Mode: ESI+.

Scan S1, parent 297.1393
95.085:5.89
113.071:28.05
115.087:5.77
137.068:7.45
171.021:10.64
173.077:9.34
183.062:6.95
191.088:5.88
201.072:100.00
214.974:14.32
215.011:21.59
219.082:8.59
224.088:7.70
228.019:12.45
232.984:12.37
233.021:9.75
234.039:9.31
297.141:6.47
Reads as metal adduct ion. Estimated probability 0.58. RT = 6.5 min

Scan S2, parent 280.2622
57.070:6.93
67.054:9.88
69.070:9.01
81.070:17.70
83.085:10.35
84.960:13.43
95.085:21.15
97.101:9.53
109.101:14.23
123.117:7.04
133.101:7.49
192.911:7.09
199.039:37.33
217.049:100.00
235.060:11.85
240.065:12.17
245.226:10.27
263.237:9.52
Tentative composition C18H34NO+. This ion alone may not settle the call. Some main peaks are unassigned, so the spectrum may be mixed. RT = 6.6 min

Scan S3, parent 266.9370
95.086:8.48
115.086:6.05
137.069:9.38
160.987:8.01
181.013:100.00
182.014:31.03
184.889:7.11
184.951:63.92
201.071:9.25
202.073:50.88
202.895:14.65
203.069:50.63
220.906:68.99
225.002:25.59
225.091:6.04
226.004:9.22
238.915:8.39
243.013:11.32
Reads as inorganic or metal-containing ion. This scan alone may not settle the call. Estimated probability 0.78. RT = 6.7 min

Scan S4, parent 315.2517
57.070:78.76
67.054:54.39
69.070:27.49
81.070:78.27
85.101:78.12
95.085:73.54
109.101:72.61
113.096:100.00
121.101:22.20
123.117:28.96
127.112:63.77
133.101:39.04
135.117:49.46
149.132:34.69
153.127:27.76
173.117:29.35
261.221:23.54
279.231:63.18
A weak lead: FA 18:1;O2, C18H34O4, [M+H]+. Estimated probability 0.67. RT = 6.6 min.
Fragment ions: 279.231: C18H31O2+ (2 H2O lost); 261.221: C18H29O+ (3 H2O lost); 173.117: C9H17O3+ (C9H18O lost); 153.127: C10H17O+ (C8H18O3 lost); 149.132: C11H17+ (C7H18O4 lost); 135.117: C10H15+ (C8H20O4 lost); 133.101: C10H13+ (C8H22O4 lost); 127.112: C8H15O+ (C10H20O3 lost); 123.117: C9H15+ (C9H20O4 lost); 121.101: C9H13+ (C9H22O4 lost); 113.096: C7H13O+; 109.101: C8H13+; 95.085: C7H11+; 85.101: C6H13+; 81.070: C6H9+; 69.070: C5H9+; 67.054: C5H7+; 57.070: C4H9+

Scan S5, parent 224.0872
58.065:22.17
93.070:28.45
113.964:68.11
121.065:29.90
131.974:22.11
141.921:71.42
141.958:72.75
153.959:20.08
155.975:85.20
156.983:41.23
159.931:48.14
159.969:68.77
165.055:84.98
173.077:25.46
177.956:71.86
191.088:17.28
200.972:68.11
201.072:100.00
Fragments with one fitting formula: 121.065 C8H9O+, 93.070 C7H9+, 58.065 C3H8N+. RT = 6.3 min

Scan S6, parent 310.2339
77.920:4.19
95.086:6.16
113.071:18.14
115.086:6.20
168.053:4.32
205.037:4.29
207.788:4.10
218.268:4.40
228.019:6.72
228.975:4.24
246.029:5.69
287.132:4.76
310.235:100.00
The ion is C16H33NNaO3+. This ion alone may not settle the call. RT = 6.3 min

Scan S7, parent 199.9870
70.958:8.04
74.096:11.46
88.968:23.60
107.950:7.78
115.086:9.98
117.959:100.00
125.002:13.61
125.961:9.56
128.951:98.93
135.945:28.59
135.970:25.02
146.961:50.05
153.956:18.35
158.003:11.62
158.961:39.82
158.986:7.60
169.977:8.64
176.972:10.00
Reads as inorganic or metal-containing ion. Estimated probability 0.80. RT = 6.4 min

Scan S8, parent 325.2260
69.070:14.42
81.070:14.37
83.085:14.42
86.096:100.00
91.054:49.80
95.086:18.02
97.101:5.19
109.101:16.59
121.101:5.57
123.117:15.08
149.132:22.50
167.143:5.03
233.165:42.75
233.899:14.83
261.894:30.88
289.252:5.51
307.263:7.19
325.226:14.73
Likely Denatonium, CC[N+](CC)(CC(=O)Nc1c(C)cccc1C)Cc1ccccc1 (C21H29N2O, [M]+). Class: Carboxylic acids and derivatives. Estimated probability 0.84. RT = 6.3 min.
Fragment ions: 325.226: precursor; 233.165: C14H21N2O+ (C7H8 lost); 167.143: C11H19O+ (C10H10N2 lost); 149.132: C11H17+ (C10H12N2O lost); 123.117: C9H15+; 121.101: C9H13+; 109.101: C8H13+; 97.101: C7H13+; 95.086: C7H11+; 91.054: C7H7+ benzyl/tropylium; 86.096: C5H12N+; 83.085: C6H11+; 81.070: C6H9+; 69.070: C5H9+
Possible structures for C21H29N2O [M]+ (probability): Denatonium, CC[N+](CC)(CC(=O)Nc1c(C)cccc1C)Cc1ccccc1 (0.84); other (0.16)

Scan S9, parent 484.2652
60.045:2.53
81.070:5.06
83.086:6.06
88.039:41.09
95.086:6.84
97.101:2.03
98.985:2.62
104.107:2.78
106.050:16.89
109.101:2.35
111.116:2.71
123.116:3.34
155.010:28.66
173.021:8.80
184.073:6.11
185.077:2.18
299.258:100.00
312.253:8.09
A weak lead: LPS 15:0, C21H42NO9P, [M+H]+. Estimated probability 0.58. RT = 6.5 min.
Fragment ions: 312.253: C18H34NO3+ (C3H9O6P lost); 299.258: C18H35O3+ (C3H8NO6P lost); 184.073: C5H15NO4P+; 173.021: C3H10O6P+; 155.010: C3H8O5P+; 106.050: C3H8NO3+; 95.086: C7H11+; 88.039: C3H6NO2+; 83.086: C6H11+; 81.070: C6H9+

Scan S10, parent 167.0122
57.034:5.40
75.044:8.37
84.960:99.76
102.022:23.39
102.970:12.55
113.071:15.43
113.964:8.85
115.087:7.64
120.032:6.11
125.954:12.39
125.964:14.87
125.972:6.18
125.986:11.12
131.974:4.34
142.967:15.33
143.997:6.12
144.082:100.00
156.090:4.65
Probably not a sample metabolite as such: calcium adduct ion, CaC5H7N2O2+. Estimated probability 0.60. RT = 6.5 min

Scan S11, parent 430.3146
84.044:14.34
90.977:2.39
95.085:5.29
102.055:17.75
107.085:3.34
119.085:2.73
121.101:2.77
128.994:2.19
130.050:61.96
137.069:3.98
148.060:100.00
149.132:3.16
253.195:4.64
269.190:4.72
[M+H]+ of C23H43NO6; a weak lead is 2-(12-hydroxyoctadecanoylamino)pentanedioic acid, CCCCCCC(O)CCCCCCCCCCC(=O)NC(CCC(=O)O)C(=O)O or something close to it. Class: Carboxylic acids and derivatives. Estimated probability 0.53. RT = 6.7 min.
Fragment ions: 148.060: C5H10NO4+; 130.050: C5H8NO3+; 102.055: C4H8NO2+; 95.085: C7H11+; 84.044: C4H6NO+
Possible structures for C23H43NO6 [M+H]+ (probability): 2-(12-hydroxyoctadecanoylamino)pentanedioic acid, CCCCCCC(O)CCCCCCCCCCC(=O)NC(CCC(=O)O)C(=O)O (0.33); 3-hydroxyoctadecanoyl glutamic acid, CCCCCCCCCCCCCCCC(O)CC(=O)NC(CCC(=O)O)C(=O)O (in silico) (0.06); other (0.61)

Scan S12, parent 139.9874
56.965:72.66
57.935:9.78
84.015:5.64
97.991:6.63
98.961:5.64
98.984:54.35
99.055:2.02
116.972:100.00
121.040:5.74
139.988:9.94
Reads as inorganic or metal-containing ion. Estimated probability 0.80. RT = 6.6 min

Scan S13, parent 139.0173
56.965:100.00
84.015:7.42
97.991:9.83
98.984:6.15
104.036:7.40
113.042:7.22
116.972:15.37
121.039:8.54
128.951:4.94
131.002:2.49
Probably not a sample metabolite as such: calcium adduct ion, CaC4H7N2O+. Estimated probability 0.92. RT = 6.3 min

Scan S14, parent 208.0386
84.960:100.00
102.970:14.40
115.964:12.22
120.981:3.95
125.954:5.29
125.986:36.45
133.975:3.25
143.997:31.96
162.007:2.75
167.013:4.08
Probably not a sample metabolite as such: calcium adduct ion, CaC7H10N3O2+. Estimated probability 0.80. RT = 6.4 min

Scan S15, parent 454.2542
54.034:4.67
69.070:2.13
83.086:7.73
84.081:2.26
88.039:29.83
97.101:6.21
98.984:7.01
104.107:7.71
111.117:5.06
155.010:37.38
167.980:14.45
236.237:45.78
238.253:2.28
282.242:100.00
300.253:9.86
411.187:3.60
A weak lead: LPS O-14:1, C20H40NO8P, [M+H]+. Estimated probability 0.80. RT = 6.4 min.
Fragment ions: 300.253: C17H34NO3+ (C3H7O5P lost); 282.242: C17H32NO2+ (C3H9O6P lost); 236.237: C16H30N+; 155.010: C3H8O5P+; 111.117: C8H15+; 104.107: C5H14NO+; 98.984: H4O4P+; 97.101: C7H13+; 88.039: C3H6NO2+; 83.086: C6H11+; 54.034: C3H4N+

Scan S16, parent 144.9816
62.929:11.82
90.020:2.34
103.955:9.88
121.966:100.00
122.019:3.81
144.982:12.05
Reads as inorganic or metal-containing ion. Estimated probability 0.80. RT = 6.7 min

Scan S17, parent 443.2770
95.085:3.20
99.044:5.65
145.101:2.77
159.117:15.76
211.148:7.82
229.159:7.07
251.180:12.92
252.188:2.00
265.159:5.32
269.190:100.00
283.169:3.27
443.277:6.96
Tentative composition C27H39O5+. This scan alone may not settle the call. Estimated probability 0.69. RT = 6.6 min.
Fragment ions: 443.277: precursor; 269.190: C19H25O+ (C8H14O4 lost); 265.159: C19H21O+ (C8H18O4 lost); 251.180: C19H23+ (C8H16O5 lost); 229.159: C16H21O+; 211.148: C16H19+; 159.117: C12H15+; 99.044: C5H7O2+

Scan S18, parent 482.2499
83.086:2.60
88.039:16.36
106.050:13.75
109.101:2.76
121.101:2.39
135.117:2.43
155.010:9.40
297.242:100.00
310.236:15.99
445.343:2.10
A weak lead: LPS 15:1, C21H40NO9P, [M+H]+. Estimated probability 0.67. RT = 6.4 min.
Fragment ions: 297.242: C18H33O3+ (C3H8NO6P lost); 155.010: C3H8O5P+; 106.050: C3H8NO3+; 88.039: C3H6NO2+

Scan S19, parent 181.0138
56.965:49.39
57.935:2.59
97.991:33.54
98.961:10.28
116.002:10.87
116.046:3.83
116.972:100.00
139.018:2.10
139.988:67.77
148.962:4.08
Reads as inorganic or metal-containing ion. Estimated probability 0.80. RT = 6.3 min

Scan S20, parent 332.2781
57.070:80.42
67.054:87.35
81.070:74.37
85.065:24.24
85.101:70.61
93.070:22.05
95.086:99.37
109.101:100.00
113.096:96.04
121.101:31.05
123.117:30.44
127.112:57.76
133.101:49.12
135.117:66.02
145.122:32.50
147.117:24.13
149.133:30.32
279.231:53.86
C18H38NO4+; most likely C18H34O4 as [M+NH4]+. No structure assigned. Estimated probability 0.76. RT = 6.6 min.
Fragment ions: 279.231: C18H31O2+ (2 H2O + NH3 lost); 149.133: C11H17+ (C7H21NO4 lost); 147.117: C11H15+ (C7H23NO4 lost); 145.122: C8H17O2+ (C10H21NO2 lost); 135.117: C10H15+ (C8H23NO4 lost); 133.101: C10H13+ (C8H25NO4 lost); 127.112: C8H15O+; 123.117: C9H15+; 121.101: C9H13+; 113.096: C7H13O+; 109.101: C8H13+; 95.086: C7H11+; 93.070: C7H9+; 85.101: C6H13+; 85.065: C5H9O+; 81.070: C6H9+; 67.054: C5H7+; 57.070: C4H9+

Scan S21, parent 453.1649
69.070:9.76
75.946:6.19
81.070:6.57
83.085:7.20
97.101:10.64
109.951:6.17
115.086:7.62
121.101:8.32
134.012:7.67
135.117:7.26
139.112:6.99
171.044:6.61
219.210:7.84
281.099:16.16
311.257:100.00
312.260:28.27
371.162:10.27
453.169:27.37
Fragments with one fitting formula: 139.112 C9H15O+, 135.117 C10H15+, 121.101 C9H13+, 115.086 C5H11N2O+, 97.101 C7H13+, 83.085 C6H11+, 81.070 C6H9+, 69.070 C5H9+. RT = 6.3 min

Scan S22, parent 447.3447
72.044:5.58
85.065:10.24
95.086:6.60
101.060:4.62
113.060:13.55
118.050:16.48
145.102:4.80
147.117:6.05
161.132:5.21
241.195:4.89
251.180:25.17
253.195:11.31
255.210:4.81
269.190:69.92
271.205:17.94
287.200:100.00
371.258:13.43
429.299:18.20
The ion is C28H47O4+. This scan alone may not settle the call. Some main peaks are unassigned, so the spectrum may be mixed. RT = 6.4 min

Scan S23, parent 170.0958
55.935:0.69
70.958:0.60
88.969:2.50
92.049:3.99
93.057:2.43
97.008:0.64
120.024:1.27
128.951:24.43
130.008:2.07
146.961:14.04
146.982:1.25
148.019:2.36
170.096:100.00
Tentative composition C12H12N+. RT = 6.3 min

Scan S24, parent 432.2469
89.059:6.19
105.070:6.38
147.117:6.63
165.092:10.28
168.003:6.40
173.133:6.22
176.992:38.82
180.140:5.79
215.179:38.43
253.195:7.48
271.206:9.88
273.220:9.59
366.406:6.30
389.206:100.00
A weak lead: LPE O-14:1, C19H40NO6P, [M+Na]+. Estimated probability 0.62. RT = 6.5 min.
Fragment ions: 389.206: C17H35NaO6P+ (C2H5N lost); 215.179: C16H23+; 176.992: C3H7NaO5P+; 173.133: C13H17+; 168.003: CH8NNaO5P+; 165.092: C10H13O2+; 147.117: C11H15+; 105.070: C8H9+; 89.059: C4H9O2+

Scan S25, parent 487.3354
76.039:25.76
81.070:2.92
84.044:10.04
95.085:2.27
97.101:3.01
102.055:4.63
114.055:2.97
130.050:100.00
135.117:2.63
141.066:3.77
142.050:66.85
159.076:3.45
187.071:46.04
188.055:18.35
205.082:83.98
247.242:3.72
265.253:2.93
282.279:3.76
C25H47N2O7+; most likely C25H46N2O7 as [M+H]+. No structure assigned. Class: Carboxylic acids and derivatives. Estimated probability 0.82. RT = 6.3 min.
Fragment ions: 205.082: C7H13N2O5+; 188.055: C7H10NO5+; 187.071: C7H11N2O4+; 142.050: C6H8NO3+; 130.050: C5H8NO3+; 102.055: C4H8NO2+; 84.044: C4H6NO+; 76.039: C2H6NO2+
Possible structures for C25H46N2O7 [M+H]+ (probability): CCCCCCC(O)CCCCCCCCCCC(=O)NC(CCC(=O)NCC(=O)O)C(=O)O (in silico) (0.17); other (0.83)

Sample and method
Organism: Ceratotherium simum
Mass spectrometer: Q Exactive
Study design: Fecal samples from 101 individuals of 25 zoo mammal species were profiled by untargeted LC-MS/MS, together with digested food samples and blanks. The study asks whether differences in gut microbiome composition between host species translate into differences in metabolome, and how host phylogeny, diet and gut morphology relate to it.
Extract: 50% methanol
Material: feces
Method: LC-MS/MS, Q Exactive, DDA
Project: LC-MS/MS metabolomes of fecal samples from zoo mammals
Tags: Feces
